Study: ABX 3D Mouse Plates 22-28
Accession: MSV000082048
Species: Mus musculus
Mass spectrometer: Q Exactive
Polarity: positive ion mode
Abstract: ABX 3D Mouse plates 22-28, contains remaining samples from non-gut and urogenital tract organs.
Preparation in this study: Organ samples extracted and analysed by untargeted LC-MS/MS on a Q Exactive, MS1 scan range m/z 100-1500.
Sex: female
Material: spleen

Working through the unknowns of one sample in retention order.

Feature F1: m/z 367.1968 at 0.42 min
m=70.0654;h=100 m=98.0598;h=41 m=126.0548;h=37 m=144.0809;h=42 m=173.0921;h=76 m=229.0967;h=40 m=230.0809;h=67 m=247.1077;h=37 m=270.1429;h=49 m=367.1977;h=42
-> Ion formula probably C17H27N4O5+. Confidence 0.56.
Fragment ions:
70.0654 C4H8N+
98.0598 C5H8NO+
126.0548 C6H8NO2+
144.0809 C10H10N+
173.0921 C7H13N2O3+
247.1077 C13H15N2O3+
367.1977 C17H27N4O5+ precursor

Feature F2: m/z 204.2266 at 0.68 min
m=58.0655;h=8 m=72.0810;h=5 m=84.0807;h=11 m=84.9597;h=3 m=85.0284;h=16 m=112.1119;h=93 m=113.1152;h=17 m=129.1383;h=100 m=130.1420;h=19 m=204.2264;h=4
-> The ion is C10H27N4+. What was isolated is the M+1 isotope of that ion.

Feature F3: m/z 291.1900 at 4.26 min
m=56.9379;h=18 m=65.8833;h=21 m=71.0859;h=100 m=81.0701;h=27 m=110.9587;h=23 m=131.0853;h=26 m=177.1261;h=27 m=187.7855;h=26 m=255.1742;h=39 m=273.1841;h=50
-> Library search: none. Formula: undetermined. Fragments with one fitting formula: 131.0853 C10H11+, 81.0701 C6H9+, 71.0859 C5H11+.

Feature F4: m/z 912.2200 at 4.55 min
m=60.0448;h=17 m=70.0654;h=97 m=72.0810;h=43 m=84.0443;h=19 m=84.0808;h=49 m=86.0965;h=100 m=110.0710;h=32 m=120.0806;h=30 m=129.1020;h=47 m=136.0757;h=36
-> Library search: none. Formula: undetermined. Fragments with one fitting formula: 136.0757 C8H10NO+, 129.1020 C6H13N2O+, 120.0806 C8H10N+, 110.0710 C5H8N3+, 86.0965 C5H12N+, 84.0808 C5H10N+, 84.0443 C4H6NO+, 72.0810 C4H10N+, 70.0654 C4H8N+, 60.0448 C2H6NO+. Often a marker: 136.0757 (tyrosine immonium), 120.0806 (phenylalanine immonium), 110.0710 (histidine immonium); isomers are possible.

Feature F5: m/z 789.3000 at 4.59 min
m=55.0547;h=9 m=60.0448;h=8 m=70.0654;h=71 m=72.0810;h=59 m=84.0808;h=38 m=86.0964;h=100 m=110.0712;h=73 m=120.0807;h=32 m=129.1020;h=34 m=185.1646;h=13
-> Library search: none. Formula: undetermined. Fragments with one fitting formula: 129.1020 C6H13N2O+, 120.0807 C8H10N+, 110.0712 C5H8N3+, 86.0964 C5H12N+, 84.0808 C5H10N+, 72.0810 C4H10N+, 70.0654 C4H8N+, 60.0448 C2H6NO+, 55.0547 C4H7+. Often a marker: 120.0807 (phenylalanine immonium), 110.0712 (histidine immonium), 86.0964 (leucine or isoleucine immonium); isomers are possible.

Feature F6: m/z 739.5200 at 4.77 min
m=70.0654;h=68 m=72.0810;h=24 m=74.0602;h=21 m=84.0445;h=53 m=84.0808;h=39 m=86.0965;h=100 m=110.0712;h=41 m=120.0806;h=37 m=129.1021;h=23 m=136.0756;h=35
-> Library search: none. Ranked ion formulas (unconfirmed): C39H71N4O9+ (95% of fragment height). Fragments with one fitting formula: 136.0756 C8H10NO+, 129.1021 C6H13N2O+, 120.0806 C8H10N+, 110.0712 C5H8N3+, 86.0965 C5H12N+, 84.0808 C5H10N+, 84.0445 C4H6NO+, 74.0602 C3H8NO+, 72.0810 C4H10N+, 70.0654 C4H8N+. Often a marker: 136.0756 (tyrosine immonium), 120.0806 (phenylalanine immonium), 110.0712 (histidine immonium); isomers are possible.

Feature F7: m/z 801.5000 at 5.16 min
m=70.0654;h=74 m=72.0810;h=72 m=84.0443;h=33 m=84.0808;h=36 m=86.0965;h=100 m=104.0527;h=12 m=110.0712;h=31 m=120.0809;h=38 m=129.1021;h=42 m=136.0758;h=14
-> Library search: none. Formula: undetermined. Fragments with one fitting formula: 136.0758 C8H10NO+, 129.1021 C6H13N2O+, 120.0809 C8H10N+, 110.0712 C5H8N3+, 86.0965 C5H12N+, 84.0808 C5H10N+, 84.0443 C4H6NO+, 72.0810 C4H10N+, 70.0654 C4H8N+. Often a marker: 120.0809 (phenylalanine immonium), 110.0712 (histidine immonium), 86.0965 (leucine or isoleucine immonium); isomers are possible.

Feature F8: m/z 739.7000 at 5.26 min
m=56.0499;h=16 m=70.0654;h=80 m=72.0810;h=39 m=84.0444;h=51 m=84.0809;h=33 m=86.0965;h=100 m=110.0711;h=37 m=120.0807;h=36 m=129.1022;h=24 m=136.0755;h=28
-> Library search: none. Formula: undetermined. Fragments with one fitting formula: 136.0755 C8H10NO+, 129.1022 C6H13N2O+, 120.0807 C8H10N+, 110.0711 C5H8N3+, 86.0965 C5H12N+, 84.0809 C5H10N+, 84.0444 C4H6NO+, 72.0810 C4H10N+, 70.0654 C4H8N+, 56.0499 C3H6N+. Often a marker: 136.0755 (tyrosine immonium), 120.0807 (phenylalanine immonium), 110.0711 (histidine immonium); isomers are possible.
